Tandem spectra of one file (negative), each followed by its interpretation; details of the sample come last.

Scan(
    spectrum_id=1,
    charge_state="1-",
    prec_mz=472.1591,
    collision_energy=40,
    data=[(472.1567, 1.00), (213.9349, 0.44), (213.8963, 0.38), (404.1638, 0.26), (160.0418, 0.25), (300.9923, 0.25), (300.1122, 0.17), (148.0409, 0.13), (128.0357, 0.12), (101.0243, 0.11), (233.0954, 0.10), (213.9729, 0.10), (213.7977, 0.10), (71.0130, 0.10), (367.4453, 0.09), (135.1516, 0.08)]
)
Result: No confident match or formula. Retention time: 289 s.

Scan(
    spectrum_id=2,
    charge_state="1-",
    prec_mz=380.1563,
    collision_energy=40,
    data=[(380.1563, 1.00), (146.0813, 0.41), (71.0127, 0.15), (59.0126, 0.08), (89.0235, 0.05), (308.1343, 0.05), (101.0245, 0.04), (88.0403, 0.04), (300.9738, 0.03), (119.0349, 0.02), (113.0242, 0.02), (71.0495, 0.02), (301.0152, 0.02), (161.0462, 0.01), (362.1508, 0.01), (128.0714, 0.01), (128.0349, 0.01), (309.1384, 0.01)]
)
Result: Unassigned. Retention time: 289 s.

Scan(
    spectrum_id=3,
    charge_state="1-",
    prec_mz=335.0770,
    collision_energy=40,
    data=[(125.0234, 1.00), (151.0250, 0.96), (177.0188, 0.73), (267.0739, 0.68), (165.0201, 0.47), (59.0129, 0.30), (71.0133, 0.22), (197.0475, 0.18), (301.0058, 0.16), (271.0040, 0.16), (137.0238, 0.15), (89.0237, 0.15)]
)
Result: Best ion formula, uncertain: C16H15O8-. Retention time: 290 s.

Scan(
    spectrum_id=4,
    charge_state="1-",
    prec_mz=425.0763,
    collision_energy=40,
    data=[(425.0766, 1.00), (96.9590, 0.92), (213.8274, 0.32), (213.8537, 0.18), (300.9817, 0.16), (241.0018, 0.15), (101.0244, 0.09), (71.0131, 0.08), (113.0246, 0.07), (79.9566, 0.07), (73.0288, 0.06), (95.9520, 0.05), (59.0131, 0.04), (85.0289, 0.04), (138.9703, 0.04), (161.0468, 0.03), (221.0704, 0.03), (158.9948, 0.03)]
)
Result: Not annotated. Retention time: 290 s.

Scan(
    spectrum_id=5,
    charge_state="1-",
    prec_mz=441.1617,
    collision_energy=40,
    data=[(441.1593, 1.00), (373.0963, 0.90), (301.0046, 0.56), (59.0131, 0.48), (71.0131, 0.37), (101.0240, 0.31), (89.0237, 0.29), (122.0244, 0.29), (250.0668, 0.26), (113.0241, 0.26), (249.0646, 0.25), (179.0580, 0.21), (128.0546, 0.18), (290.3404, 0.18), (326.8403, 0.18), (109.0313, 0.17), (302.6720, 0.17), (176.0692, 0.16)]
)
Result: Best ion formula, uncertain: C17H29O13-. This scan alone may not settle the call. Retention time: 291 s.

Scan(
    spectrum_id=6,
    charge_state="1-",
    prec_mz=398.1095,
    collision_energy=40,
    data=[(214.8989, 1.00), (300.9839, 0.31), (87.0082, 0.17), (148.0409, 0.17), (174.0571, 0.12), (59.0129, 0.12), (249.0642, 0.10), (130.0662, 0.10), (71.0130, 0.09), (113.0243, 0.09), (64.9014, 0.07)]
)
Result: Unassigned. Retention time: 291 s.

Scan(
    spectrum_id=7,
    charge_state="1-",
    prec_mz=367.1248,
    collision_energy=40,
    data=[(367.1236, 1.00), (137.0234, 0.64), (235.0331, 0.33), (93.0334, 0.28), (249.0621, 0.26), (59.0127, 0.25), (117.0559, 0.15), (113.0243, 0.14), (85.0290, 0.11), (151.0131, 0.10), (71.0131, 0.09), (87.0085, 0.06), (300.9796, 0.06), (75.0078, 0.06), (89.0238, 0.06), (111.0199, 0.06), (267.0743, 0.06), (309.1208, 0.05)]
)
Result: Best ion formula, uncertain: C14H23O11-. Estimated probability 0.71. Retention time: 291 s.
Peaks: 59.0127 = C2H3O2-; 71.0131 = C3H3O2-; 75.0078 = C2H3O3-; 85.0290 = C4H5O2-; 87.0085 = C3H3O3-; 89.0238 = C3H5O3-; 93.0334 = C6H5O-; 113.0243 = C5H5O3-; 117.0559 = C5H9O3-; 137.0234 = C7H5O3-; 367.1236 = precursor

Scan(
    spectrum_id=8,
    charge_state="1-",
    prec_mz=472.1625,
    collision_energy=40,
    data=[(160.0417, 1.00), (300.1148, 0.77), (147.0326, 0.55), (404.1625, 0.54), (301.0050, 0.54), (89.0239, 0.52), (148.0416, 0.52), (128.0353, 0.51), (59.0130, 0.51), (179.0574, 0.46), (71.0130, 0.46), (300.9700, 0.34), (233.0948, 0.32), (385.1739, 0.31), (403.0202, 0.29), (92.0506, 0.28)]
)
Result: Reads as metal adduct ion. Estimated probability 0.50. Retention time: 291 s.

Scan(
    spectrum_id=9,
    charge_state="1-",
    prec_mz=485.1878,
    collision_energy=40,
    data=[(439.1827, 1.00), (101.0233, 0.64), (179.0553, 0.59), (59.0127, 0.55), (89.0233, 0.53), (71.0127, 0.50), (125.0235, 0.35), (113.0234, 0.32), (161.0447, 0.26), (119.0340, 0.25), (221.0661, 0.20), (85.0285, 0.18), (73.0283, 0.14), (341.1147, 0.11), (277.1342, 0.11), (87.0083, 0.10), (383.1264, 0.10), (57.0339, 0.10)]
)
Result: Composition C19H33O14-; not identified further. Estimated probability 1.00. Retention time: 292 s.
Peaks: 57.0339 = C3H5O-; 59.0127 = C2H3O2-; 71.0127 = C3H3O2-; 73.0283 = C3H5O2-; 85.0285 = C4H5O2-; 87.0083 = C3H3O3-; 89.0233 = C3H5O3-; 101.0233 = C4H5O3-; 113.0234 = C5H5O3-; 119.0340 = C4H7O4-; 125.0235 = C6H5O3-; 161.0447 = C6H9O5-; 179.0553 = C6H11O6-

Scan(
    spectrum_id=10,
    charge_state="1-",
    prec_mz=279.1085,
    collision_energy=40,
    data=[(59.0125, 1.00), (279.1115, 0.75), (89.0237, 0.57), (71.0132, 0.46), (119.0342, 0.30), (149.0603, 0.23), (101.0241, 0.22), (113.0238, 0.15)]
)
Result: No confident match or formula. The spectrum may be mixed. Retention time: 292 s.

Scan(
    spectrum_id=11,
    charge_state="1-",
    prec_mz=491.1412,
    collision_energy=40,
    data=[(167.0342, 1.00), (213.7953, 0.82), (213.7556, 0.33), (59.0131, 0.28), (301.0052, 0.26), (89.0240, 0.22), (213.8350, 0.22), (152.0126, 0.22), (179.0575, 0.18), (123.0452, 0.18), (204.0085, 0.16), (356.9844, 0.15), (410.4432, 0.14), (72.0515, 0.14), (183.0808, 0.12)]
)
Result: Composition C20H27O14-; not identified further. Retention time: 292 s.

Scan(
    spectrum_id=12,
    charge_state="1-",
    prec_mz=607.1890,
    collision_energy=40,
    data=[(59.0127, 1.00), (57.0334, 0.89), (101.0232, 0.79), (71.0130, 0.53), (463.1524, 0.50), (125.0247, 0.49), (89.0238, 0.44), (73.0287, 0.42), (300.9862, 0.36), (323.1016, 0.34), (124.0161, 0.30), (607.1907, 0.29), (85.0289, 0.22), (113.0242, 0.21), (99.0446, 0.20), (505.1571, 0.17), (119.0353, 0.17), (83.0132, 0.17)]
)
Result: Likely formula C25H36O17 ([M-H]-, ion C25H35O17-). Estimated probability 0.77. Retention time: 292 s.
Peaks: 57.0334 = C3H5O-; 59.0127 = C2H3O2-; 71.0130 = C3H3O2-; 73.0287 = C3H5O2-; 83.0132 = C4H3O2-; 85.0289 = C4H5O2-; 89.0238 = C3H5O3-; 99.0446 = C5H7O2-; 101.0232 = C4H5O3-; 113.0242 = C5H5O3-; 124.0161 = C6H4O3-•; 607.1907 = precursor

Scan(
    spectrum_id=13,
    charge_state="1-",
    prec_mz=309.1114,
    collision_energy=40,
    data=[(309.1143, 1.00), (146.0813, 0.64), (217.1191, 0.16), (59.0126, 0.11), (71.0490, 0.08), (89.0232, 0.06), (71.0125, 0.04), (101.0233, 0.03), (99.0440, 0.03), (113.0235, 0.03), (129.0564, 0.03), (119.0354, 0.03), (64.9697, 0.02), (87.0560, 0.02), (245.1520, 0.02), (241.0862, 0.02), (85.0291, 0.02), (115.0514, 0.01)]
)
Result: Not annotated. Retention time: 292 s.

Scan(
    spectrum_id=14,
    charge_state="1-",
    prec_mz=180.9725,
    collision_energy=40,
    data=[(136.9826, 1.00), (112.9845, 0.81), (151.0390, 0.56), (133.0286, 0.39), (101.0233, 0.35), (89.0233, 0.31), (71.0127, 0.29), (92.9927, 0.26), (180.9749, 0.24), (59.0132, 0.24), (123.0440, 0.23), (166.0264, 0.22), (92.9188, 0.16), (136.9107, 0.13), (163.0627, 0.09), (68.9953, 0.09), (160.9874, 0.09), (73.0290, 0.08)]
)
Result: Reads as inorganic or metal-containing ion. This scan alone may not settle the call. Estimated probability 0.78. The spectrum may be mixed. Retention time: 292 s.

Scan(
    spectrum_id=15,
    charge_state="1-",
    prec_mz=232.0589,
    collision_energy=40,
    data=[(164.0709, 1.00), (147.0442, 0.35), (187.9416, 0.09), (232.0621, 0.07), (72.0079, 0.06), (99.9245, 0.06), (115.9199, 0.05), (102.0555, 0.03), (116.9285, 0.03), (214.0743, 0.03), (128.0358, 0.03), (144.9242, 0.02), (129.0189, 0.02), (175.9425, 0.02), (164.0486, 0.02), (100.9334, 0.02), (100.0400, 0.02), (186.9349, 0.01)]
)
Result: [M-H+HCOONa]- of C9H11NO2, probably Phenylalanine, NC(Cc1ccccc1)C(=O)O. Another ion of the same compound would help confirm this. Estimated probability 0.80. Retention time: 292 s.
Peaks: 72.0079 = C2H2NO2- loss of C8H9NaO2; 147.0442 = C9H7O2- (piece *C(Cc1ccccc1)C(=O)O); 164.0709 = C9H10NO2- loss of CHNaO2

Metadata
Organism: Triticum aestivum
MS platform: Thermo Q Exactive HF-X Orbitrap
Material: grain
Extract: 80% methanol
Strain: Zhengmai 7698
Method: negative polarity, C18
Sample metadata: cultivar: ZM7698; sample source: wheat grains
Dataset: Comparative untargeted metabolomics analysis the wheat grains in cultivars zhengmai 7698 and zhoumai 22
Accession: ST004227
